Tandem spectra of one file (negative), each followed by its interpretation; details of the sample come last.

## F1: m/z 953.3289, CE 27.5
69.035, 3; 71.014, 41 <C3H3O2->; 72.993, 3; 73.029, 8 <C3H5O2->; 83.014, 5 <C4H3O2->; 85.029, 10 <C4H5O2->; 87.009, 4; 89.024, 43 <C3H5O3->; 95.014, 3; 95.050, 2; 97.029, 5 <C5H5O2->; 99.009, 2; 101.024, 29 <C4H5O3->; 109.066, 3; 113.024, 17 <C5H5O3->; 119.035, 20 <C4H7O4->; 123.045, 17 <C7H7O2->; 125.024, 20 <C6H5O3->; 127.076, 19 <C7H11O2->; 131.035, 5 <C5H7O4->; 138.032, 4; 143.035, 7 <C6H7O4->; 147.045, 7 <C9H7O2->; 153.056, 45 <C8H9O3->; 161.045, 9 <C6H9O5->; 161.061, 4 <C10H9O2->; 171.066, 6 <C8H11O4->; 179.056, 15 <C6H11O6->; 189.056, 3; 221.066, 12; 263.077, 6 <C10H15O8->; 323.098, 100; 324.101, 4; 447.151, 13; 601.213, 18; 953.329, 7 <C44H57O23- (precursor)>
ID: Tentative composition C44H57O23-.

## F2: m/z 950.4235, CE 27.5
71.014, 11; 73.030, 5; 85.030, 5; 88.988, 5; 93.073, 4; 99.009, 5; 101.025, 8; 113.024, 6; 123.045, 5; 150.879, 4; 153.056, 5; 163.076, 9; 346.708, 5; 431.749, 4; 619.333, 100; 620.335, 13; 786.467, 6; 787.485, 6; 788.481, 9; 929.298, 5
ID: By mass alone: 153.056 C8H9O3-, 101.025 C4H5O3-, 73.030 C3H5O2-, 71.014 C3H3O2-. No confident formula. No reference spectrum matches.

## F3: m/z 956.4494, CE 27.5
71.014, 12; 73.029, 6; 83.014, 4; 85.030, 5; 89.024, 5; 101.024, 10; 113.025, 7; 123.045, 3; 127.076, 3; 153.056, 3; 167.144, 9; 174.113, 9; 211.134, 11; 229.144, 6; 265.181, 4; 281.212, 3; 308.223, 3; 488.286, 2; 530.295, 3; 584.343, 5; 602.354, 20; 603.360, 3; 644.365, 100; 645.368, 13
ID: By mass alone: 113.025 C5H5O3-, 101.024 C4H5O3-, 89.024 C3H5O3-, 73.029 C3H5O2-, 71.014 C3H3O2-. No confident formula. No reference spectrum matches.

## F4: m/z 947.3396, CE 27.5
69.034, 12 <C4H5O->; 71.014, 73 <C3H3O2->; 73.030, 25 <C3H5O2->; 83.014, 16 <C4H3O2->; 85.030, 29 <C4H5O2->; 89.024, 36 <C3H5O3->; 99.081, 28 <C6H11O->; 101.024, 46 <C4H5O3->; 113.025, 41 <C5H5O3->; 119.050, 32 <C8H7O->; 123.045, 94 <C7H7O2->; 127.076, 42 <C7H11O2->; 129.056, 40 <C6H9O3->; 133.085, 12; 153.056, 37 <C8H9O3->; 161.045, 29 <C6H9O5->; 175.061, 18 <C7H11O5->; 223.136, 12; 285.097, 20; 327.144, 23; 345.111, 24; 345.153, 27; 619.222, 100; 648.067, 12 <C20H24O24-•>; 865.010, 19; 876.076, 15
ID: Tentative composition C42H59O24-.

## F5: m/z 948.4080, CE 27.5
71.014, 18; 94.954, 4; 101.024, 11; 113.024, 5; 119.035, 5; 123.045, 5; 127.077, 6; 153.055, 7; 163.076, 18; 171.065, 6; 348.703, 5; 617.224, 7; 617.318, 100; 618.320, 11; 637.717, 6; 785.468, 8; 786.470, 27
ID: By mass alone: 127.077 C7H11O2-, 123.045 C7H7O2-, 119.035 C4H7O4-, 101.024 C4H5O3-, 71.014 C3H3O2-. No confident formula. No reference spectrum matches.

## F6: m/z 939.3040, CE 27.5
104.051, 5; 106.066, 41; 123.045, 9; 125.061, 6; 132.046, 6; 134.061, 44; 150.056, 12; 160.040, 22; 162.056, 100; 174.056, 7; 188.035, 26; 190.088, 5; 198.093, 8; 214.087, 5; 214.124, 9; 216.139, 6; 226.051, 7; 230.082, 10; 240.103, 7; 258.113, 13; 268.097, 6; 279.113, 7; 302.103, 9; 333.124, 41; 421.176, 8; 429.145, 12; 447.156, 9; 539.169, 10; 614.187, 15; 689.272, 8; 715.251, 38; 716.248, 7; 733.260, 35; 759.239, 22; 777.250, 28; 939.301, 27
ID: By mass alone: 150.056 C8H8NO2-, 134.061 C8H8NO-, 125.061 C7H9O2-, 123.045 C7H7O2-, 106.066 C7H8N-, 104.051 C7H6N-. No confident formula. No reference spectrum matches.

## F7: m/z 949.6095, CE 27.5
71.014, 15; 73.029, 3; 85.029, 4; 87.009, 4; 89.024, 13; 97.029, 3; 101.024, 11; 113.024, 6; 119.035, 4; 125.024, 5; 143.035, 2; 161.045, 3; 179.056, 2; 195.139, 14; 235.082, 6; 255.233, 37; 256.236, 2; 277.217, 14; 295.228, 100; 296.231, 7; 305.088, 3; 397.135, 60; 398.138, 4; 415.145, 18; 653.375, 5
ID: By mass alone: 113.024 C5H5O3-, 101.024 C4H5O3-, 89.024 C3H5O3-, 71.014 C3H3O2-. No confident formula. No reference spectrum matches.

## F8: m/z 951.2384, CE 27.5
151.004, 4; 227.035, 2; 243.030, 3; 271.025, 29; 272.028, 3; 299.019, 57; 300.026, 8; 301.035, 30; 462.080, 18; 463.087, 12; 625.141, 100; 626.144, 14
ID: Tentative composition C42H47O25-.

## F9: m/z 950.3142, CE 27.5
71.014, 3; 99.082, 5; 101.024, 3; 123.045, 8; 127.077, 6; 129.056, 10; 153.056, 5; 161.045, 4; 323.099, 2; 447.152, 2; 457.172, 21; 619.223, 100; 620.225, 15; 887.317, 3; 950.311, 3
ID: By mass alone: 127.077 C7H11O2-, 99.082 C6H11O-. No confident formula. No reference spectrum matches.

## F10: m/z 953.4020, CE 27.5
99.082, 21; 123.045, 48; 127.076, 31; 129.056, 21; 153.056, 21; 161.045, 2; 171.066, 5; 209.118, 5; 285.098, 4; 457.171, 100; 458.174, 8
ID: By mass alone: 129.056 C6H9O3-, 127.076 C7H11O2-, 123.045 C7H7O2-, 99.082 C6H11O-. No confident formula. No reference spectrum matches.

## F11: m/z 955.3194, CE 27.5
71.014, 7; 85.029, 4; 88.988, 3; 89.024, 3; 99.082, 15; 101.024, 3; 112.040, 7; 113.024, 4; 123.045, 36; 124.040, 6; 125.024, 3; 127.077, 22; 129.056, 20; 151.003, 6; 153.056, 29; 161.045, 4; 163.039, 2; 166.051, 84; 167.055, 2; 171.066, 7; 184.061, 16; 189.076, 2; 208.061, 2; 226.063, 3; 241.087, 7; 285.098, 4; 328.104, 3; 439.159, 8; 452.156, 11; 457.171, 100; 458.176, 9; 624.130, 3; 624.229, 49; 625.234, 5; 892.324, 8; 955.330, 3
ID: By mass alone: 129.056 C6H9O3-, 127.077 C7H11O2-, 123.045 C7H7O2-, 112.040 C5H6NO2-, 99.082 C6H11O-, 71.014 C3H3O2-. No confident formula. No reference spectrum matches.

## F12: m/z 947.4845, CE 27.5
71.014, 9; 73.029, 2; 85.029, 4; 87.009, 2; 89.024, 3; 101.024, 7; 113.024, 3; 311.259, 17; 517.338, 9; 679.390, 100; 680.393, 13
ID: Tentative composition C46H75O20-.

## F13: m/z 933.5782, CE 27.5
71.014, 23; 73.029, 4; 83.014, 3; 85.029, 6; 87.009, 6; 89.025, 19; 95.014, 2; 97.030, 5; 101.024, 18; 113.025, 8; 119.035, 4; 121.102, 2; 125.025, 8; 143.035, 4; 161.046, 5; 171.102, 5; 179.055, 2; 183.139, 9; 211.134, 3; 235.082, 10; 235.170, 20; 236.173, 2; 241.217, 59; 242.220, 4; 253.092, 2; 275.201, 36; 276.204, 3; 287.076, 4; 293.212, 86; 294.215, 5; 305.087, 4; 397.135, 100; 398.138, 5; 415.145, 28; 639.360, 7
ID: By mass alone: 125.025 C6H5O3-, 113.025 C5H5O3-, 101.024 C4H5O3-, 89.025 C3H5O3-, 87.009 C3H3O3-, 85.029 C4H5O2-, 71.014 C3H3O2-. Often a marker: 89.025 (lactate); isomers are possible. No confident formula. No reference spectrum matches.

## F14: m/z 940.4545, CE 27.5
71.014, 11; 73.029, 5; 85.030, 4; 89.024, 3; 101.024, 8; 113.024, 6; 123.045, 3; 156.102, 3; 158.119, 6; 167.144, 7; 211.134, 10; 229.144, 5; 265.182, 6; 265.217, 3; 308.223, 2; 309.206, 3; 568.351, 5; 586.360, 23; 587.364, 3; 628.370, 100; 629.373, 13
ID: By mass alone: 158.119 C8H16NO2-, 113.024 C5H5O3-, 101.024 C4H5O3-, 73.029 C3H5O2-, 71.014 C3H3O2-. No confident formula. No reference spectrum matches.

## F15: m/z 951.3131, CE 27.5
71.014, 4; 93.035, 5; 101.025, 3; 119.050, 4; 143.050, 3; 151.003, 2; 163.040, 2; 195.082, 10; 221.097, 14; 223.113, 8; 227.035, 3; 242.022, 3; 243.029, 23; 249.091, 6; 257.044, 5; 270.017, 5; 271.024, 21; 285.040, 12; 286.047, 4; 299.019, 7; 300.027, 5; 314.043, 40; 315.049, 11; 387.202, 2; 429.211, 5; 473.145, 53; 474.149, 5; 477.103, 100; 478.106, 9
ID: Tentative composition C44H55O23-.

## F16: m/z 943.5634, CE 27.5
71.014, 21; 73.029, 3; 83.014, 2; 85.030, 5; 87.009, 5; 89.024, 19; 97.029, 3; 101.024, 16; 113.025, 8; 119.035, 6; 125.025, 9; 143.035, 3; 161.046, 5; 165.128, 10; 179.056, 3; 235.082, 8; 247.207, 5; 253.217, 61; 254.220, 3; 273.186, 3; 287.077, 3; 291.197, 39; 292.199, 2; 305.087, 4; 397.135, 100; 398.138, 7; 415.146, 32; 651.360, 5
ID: By mass alone: 125.025 C6H5O3-, 113.025 C5H5O3-, 101.024 C4H5O3-, 89.024 C3H5O3-, 85.030 C4H5O2-, 71.014 C3H3O2-. Often a marker: 89.024 (lactate); isomers are possible. No confident formula. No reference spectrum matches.

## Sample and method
Source given for the study: Bletilla striata
MS platform: Q Exactive
Dataset: Reference metabolome of Bletilla striata, several tissues, redundant spectra removed
